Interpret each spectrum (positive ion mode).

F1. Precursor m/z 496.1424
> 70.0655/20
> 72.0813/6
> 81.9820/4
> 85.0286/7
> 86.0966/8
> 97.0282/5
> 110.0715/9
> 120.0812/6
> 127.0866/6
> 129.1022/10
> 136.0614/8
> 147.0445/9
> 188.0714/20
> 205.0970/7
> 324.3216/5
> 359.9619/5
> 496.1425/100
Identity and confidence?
Fragments with one fitting formula: 127.0866 C6H11N2O+, 120.0812 C8H10N+, 86.0966 C5H12N+, 85.0286 C4H5O2+, 72.0813 C4H10N+, 70.0655 C4H8N+. No formula scored well. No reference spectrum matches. RT 63 s.

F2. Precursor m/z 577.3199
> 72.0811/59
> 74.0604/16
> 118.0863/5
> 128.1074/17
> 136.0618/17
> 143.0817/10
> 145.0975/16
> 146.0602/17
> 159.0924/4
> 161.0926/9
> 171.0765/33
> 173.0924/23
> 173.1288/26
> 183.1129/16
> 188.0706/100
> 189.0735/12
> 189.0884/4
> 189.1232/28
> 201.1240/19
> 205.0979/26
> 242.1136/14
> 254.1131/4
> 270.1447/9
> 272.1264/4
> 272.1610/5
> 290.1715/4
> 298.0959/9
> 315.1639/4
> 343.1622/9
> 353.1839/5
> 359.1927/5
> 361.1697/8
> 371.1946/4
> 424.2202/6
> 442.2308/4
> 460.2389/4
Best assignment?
Best ion formula, uncertain: C24H45N6O10+. This ion alone may not settle the call. Estimated probability 0.54. RT 52 s.
Fragment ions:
m/z 72.0811 C4H10N+
m/z 74.0604 C3H8NO+
m/z 118.0863 C5H12NO2+
m/z 128.1074 C7H14NO+
m/z 136.0618 C5H6N5+
m/z 143.0817 C6H11N2O2+
m/z 145.0975 C6H13N2O2+
m/z 146.0602 C9H8NO+
m/z 161.0926 C6H13N2O3+
m/z 171.0765 C7H11N2O3+
m/z 173.0924 C7H13N2O3+
m/z 173.1288 C8H17N2O2+
m/z 183.1129 C9H15N2O2+
m/z 188.0706 C11H10NO2+
m/z 189.0884 C8H9N6+
m/z 189.1232 C8H17N2O3+
m/z 201.1240 C9H17N2O3+
m/z 205.0979 C11H13N2O2+
m/z 242.1136 C10H16N3O4+
m/z 270.1447 C12H20N3O4+
m/z 272.1610 C12H22N3O4+
m/z 343.1622 C14H23N4O6+

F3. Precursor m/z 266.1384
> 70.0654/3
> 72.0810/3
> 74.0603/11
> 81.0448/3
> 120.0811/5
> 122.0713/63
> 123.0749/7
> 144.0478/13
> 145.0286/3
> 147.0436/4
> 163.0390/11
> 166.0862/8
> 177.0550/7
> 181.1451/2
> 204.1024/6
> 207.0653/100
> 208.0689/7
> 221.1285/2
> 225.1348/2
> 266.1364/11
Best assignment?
Likely formula C14H20NO4 ([M]+, ion C14H20NO4+). Estimated probability 0.79. RT 56 s.
Ranked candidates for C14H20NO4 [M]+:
Caffeoylcholine, C[N+](C)(C)CCOC(=O)C=Cc1ccc(O)c(O)c1 (0.29)
not listed (0.71)
Fragment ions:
m/z 74.0603 C3H8NO+
m/z 120.0811 C8H10N+
m/z 163.0390 C9H7O3+
m/z 166.0862 C9H12NO2+
m/z 177.0550 C10H9O3+ loss of C4H11NO
m/z 204.1024 C12H14NO2+ loss of C2H6O2
m/z 207.0653 C11H11O4+ loss of C3H9N
m/z 266.1364 precursor

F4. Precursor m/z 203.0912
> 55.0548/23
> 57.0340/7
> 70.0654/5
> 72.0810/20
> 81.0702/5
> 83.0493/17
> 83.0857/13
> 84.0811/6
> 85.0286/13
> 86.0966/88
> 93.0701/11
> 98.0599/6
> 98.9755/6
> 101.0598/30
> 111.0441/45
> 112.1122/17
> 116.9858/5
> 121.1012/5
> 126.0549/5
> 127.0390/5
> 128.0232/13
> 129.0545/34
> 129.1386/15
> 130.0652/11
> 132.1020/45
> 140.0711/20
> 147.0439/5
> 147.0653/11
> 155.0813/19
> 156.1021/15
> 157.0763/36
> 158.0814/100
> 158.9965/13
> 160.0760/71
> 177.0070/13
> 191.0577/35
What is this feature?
Fragments with one fitting formula: 158.0814 C7H12NO3+, 157.0763 C10H9N2+, 140.0711 C7H10NO2+, 130.0652 C9H8N+, 127.0390 C6H7O3+, 111.0441 C6H7O2+, 101.0598 C5H9O2+, 93.0701 C7H9+, 85.0286 C4H5O2+, 84.0811 C5H10N+, 83.0857 C6H11+, 83.0493 C5H7O+, 81.0702 C6H9+, 72.0810 C4H10N+, 70.0654 C4H8N+, 57.0340 C3H5O+, 55.0548 C4H7+. No formula scored well. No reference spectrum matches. RT 53 s.

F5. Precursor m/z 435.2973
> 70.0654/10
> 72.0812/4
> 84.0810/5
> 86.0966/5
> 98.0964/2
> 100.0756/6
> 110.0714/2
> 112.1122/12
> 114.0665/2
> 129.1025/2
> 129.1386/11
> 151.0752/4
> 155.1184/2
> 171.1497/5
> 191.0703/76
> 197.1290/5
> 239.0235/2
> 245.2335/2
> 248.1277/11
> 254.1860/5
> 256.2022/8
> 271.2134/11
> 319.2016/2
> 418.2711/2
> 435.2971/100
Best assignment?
Fragments with one fitting formula: 171.1497 C9H19N2O+, 129.1386 C7H17N2+, 112.1122 C7H14N+, 86.0966 C5H12N+, 84.0810 C5H10N+, 72.0812 C4H10N+, 70.0654 C4H8N+. Tentative formulas, best first: C23H39N4O4+, score 0.48. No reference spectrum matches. RT 43 s.

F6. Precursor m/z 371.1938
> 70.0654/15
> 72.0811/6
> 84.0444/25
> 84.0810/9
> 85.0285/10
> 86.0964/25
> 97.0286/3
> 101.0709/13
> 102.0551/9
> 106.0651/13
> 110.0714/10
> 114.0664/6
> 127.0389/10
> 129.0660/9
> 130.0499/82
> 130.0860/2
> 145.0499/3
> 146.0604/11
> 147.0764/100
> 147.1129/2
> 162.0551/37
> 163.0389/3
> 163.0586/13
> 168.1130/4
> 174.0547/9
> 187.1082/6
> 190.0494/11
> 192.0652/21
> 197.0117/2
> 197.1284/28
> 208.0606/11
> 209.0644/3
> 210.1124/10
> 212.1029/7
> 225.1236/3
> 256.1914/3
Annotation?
Likely formula C16H26N4O6 ([M+H]+, ion C16H27N4O6+). Estimated probability 0.76. RT 61 s.
Ranked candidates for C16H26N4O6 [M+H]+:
CC(C)CC(NC(=O)C1CCC(=O)N1)C(=O)NC(CCC(N)=O)C(=O)O (in silico) (0.07)
CCC(C)C(NC(=O)C1CCC(=O)N1)C(=O)NC(CCC(N)=O)C(=O)O (in silico) (0.05)
not listed (0.88)
Fragment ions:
m/z 70.0654 C4H8N+
m/z 72.0811 C4H10N+
m/z 84.0444 C4H6NO+
m/z 84.0810 C5H10N+
m/z 85.0285 C4H5O2+
m/z 86.0964 C5H12N+
m/z 101.0709 C4H9N2O+
m/z 102.0551 C4H8NO2+
m/z 106.0651 C7H8N+
m/z 110.0714 C5H8N3+
m/z 114.0664 C4H8N3O+
m/z 127.0389 C6H7O3+
m/z 129.0660 C5H9N2O2+
m/z 130.0499 C5H8NO3+
m/z 146.0604 C9H8NO+
m/z 147.0764 C5H11N2O3+
m/z 162.0551 C9H8NO2+
m/z 174.0547 C10H8NO2+
m/z 187.1082 C8H15N2O3+
m/z 190.0494 C10H8NO3+
m/z 192.0652 C10H10NO3+
m/z 197.1284 C10H17N2O2+
m/z 208.0606 C10H10NO4+
m/z 210.1124 C11H16NO3+
m/z 212.1029 C9H14N3O3+

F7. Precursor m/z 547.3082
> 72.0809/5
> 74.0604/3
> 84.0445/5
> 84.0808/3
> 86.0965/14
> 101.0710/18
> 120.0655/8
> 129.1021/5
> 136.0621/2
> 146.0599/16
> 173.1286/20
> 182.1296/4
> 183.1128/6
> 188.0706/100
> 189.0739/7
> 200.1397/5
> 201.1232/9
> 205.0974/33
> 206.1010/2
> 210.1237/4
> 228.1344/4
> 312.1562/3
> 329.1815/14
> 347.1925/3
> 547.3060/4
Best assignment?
Best ion formula, uncertain: C23H43N6O9+. Estimated probability 0.53. RT 55 s.
Fragment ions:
m/z 72.0809 C4H10N+
m/z 84.0445 C4H6NO+
m/z 86.0965 C5H12N+
m/z 101.0710 C4H9N2O+
m/z 120.0655 C4H10NO3+
m/z 129.1021 C6H13N2O+
m/z 146.0599 C9H8NO+
m/z 173.1286 C8H17N2O2+
m/z 183.1128 C9H15N2O2+
m/z 188.0706 C11H10NO2+
m/z 200.1397 C9H18N3O2+
m/z 201.1232 C9H17N2O3+
m/z 205.0974 C11H13N2O2+
m/z 547.3060 precursor

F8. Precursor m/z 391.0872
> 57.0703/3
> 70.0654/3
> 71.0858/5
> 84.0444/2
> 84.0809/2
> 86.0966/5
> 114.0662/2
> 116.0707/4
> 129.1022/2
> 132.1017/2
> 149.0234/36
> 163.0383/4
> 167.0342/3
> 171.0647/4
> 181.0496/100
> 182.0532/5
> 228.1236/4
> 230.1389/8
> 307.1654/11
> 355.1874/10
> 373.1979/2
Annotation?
Likely formula C15H18O12 ([M+H]+, ion C15H19O12+). Estimated probability 0.88. RT 60 s.
Ranked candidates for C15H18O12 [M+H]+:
COc1cc(C(=O)OC(C(=O)O)C(O)C(O)C(O)C(=O)O)cc(OC)c1O (in silico) (0.16)
COc1cc(C(=O)O)cc(OC)c1OC(=O)C(O)C(O)C(O)C(O)C(=O)O (in silico) (0.04)
COC(=O)C(O)C(O)C(O)C(OC(=O)c1c(C)cc(O)c(O)c1O)C(=O)O (0.03)
not listed (0.77)
Fragment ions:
m/z 71.0858 C5H11+
m/z 149.0234 C8H5O3+
m/z 171.0647 C8H11O4+
m/z 181.0496 C9H9O4+

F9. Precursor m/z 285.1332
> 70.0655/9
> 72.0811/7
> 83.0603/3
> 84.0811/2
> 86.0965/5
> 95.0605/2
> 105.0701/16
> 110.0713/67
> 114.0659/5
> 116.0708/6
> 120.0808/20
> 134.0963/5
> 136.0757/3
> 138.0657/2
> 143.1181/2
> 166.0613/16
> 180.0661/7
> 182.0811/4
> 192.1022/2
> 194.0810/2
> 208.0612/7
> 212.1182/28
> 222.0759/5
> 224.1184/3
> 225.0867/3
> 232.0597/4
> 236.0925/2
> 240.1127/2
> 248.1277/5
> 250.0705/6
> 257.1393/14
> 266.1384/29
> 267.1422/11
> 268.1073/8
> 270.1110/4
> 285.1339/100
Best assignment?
Tentatively CYCLO(-HIS-PHE), O=C1NC(Cc2cnc[nH]2)C(=O)NC1Cc1ccccc1 or a related isomer (C15H16N4O2, [M+H]+). Estimated probability 0.53. RT 42 s.
Ranked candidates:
CYCLO(-HIS-PHE), O=C1NC(Cc2cnc[nH]2)C(=O)NC1Cc1ccccc1 as [M+H]+ (0.53)
Phe-his, NC(Cc1ccccc1)C(=O)NC(Cc1cnc[nH]1)C(=O)O as [M+H-H2O]+ (0.04)
not listed (0.43)
Fragment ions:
m/z 70.0655 C4H8N+
m/z 72.0811 C4H10N+
m/z 83.0603 C4H7N2+
m/z 86.0965 C5H12N+
m/z 105.0701 C8H9+
m/z 110.0713 C5H8N3+
m/z 114.0659 C4H8N3O+
m/z 116.0708 C5H10NO2+
m/z 120.0808 C8H10N+
m/z 134.0963 C9H12N+
m/z 136.0757 C8H10NO+
m/z 166.0613 C7H8N3O2+
m/z 212.1182 C13H14N3+ loss of C2H3NO2
m/z 224.1184 C14H14N3+ loss of CH3NO2
m/z 257.1393 C14H17N4O+ loss of CO
m/z 268.1073 C15H14N3O2+ loss of NH3
m/z 285.1339 precursor

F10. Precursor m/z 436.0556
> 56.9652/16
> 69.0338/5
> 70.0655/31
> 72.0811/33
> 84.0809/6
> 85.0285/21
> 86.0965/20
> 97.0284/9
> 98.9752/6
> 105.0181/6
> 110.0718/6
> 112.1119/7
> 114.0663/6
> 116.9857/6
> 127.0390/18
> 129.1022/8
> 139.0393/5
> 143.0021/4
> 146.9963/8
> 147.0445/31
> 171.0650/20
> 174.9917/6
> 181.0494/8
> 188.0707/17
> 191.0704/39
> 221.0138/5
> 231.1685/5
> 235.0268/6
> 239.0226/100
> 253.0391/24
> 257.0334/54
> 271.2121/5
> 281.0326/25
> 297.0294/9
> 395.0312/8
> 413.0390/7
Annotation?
Fragments with one fitting formula: 127.0390 C6H7O3+, 112.1119 C7H14N+, 105.0181 C3H5O4+, 86.0965 C5H12N+, 85.0285 C4H5O2+, 84.0809 C5H10N+, 72.0811 C4H10N+, 70.0655 C4H8N+, 69.0338 C4H5O+. No formula scored well. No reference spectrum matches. RT 61 s.

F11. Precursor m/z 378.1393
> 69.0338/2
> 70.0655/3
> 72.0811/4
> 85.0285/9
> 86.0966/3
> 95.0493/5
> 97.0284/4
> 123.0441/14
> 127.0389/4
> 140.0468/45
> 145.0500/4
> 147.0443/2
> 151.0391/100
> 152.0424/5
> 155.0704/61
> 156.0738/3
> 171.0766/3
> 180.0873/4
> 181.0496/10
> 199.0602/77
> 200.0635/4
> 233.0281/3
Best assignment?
[M+NH4]+ of C15H20O10; probably Glucosyringic acid, COc1cc(C(=O)O)cc(OC)c1OC1OC(CO)C(O)C(O)C1O or a near isomer. Likely class: Tannins. Estimated probability 0.90. RT 43 s.
Ranked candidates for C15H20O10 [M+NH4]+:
Glucosyringic acid, COc1cc(C(=O)O)cc(OC)c1OC1OC(CO)C(O)C(O)C1O (0.38)
Benzoic acid + 1O, 2MeO, O-Hex, COc1cc(C(=O)OC2OC(CO)C(O)C(O)C2O)cc(OC)c1O (0.12)
not listed (0.50)
Fragment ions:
m/z 85.0285 C4H5O2+
m/z 95.0493 C6H7O+
m/z 123.0441 C7H7O2+
m/z 140.0468 C7H8O3+•
m/z 151.0391 C8H7O3+
m/z 155.0704 C8H11O3+
m/z 181.0496 C9H9O4+
m/z 199.0602 C9H11O5+

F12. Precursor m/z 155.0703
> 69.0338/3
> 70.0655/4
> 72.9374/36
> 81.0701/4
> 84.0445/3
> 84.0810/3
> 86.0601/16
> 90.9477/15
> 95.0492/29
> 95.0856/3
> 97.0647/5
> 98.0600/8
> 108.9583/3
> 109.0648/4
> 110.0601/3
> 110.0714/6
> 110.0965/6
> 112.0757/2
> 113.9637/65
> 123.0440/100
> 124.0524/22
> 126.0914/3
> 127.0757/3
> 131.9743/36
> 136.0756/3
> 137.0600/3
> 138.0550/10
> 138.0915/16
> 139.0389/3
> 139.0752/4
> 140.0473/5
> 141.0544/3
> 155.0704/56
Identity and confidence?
Ion formula C8H11O3+; adduct and structure open. This ion alone may not settle the call. RT 61 s.

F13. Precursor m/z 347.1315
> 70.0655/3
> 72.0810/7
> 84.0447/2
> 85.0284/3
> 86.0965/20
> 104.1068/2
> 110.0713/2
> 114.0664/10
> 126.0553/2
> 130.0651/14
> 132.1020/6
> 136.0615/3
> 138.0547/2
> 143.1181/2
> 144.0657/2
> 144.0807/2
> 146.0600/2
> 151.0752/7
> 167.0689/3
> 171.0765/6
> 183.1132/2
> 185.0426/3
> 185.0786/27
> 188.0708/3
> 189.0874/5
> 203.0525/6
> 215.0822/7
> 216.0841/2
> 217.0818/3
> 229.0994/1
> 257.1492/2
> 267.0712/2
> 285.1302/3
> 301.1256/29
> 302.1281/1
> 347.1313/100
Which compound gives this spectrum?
Losses from the precursor: CH2O2 to 301.1256, C6H10O5 to 185.0786. Fragments with one fitting formula: 171.0765 C7H11N2O3+, 144.0807 C10H10N+, 144.0657 C6H10NO3+, 143.1181 C7H15N2O+, 132.1020 C6H14NO2+, 130.0651 C9H8N+, 126.0553 C6H8NO2+, 110.0713 C5H8N3+, 104.1068 C5H14NO+, 86.0965 C5H12N+, 85.0284 C4H5O2+, 84.0447 C4H6NO+, 72.0810 C4H10N+, 70.0655 C4H8N+. Tentative formulas, best first: C11H19N6O7+, score 0.10. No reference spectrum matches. RT 52 s.

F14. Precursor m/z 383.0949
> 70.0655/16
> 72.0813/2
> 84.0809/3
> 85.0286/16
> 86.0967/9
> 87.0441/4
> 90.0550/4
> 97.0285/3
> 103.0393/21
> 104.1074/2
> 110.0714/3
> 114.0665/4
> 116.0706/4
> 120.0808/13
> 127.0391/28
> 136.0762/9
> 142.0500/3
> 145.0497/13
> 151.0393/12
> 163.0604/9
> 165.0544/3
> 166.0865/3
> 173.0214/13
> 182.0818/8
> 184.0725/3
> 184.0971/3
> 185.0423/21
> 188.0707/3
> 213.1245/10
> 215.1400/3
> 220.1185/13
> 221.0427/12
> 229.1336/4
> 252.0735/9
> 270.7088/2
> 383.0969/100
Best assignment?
Losses from the precursor: C6H10O5 to 221.0427. Fragments with one fitting formula: 142.0500 C6H8NO3+, 136.0762 C8H10NO+, 127.0391 C6H7O3+, 120.0808 C8H10N+, 116.0706 C5H10NO2+, 104.1074 C5H14NO+, 103.0393 C4H7O3+, 97.0285 C5H5O2+, 90.0550 C3H8NO2+, 87.0441 C4H7O2+, 86.0967 C5H12N+, 85.0286 C4H5O2+, 84.0809 C5H10N+, 72.0813 C4H10N+, 70.0655 C4H8N+. No formula scored well. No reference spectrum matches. RT 45 s.

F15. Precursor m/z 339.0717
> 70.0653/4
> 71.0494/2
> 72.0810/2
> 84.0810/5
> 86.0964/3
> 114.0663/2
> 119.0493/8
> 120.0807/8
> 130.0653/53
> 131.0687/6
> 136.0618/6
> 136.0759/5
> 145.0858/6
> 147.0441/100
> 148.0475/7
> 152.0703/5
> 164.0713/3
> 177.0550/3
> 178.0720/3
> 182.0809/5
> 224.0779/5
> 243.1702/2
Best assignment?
Fragments with one fitting formula: 130.0653 C9H8N+, 120.0807 C8H10N+, 84.0810 C5H10N+. No formula scored well. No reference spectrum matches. RT 62 s.

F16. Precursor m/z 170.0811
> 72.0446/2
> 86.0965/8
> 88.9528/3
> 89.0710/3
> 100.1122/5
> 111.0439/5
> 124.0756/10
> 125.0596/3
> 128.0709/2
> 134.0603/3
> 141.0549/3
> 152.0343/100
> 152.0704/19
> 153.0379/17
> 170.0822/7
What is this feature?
Likely formula C8H11NO3 ([M+H]+, ion C8H12NO3+). Much of the strong signal is not assigned to this ion. RT 61 s.
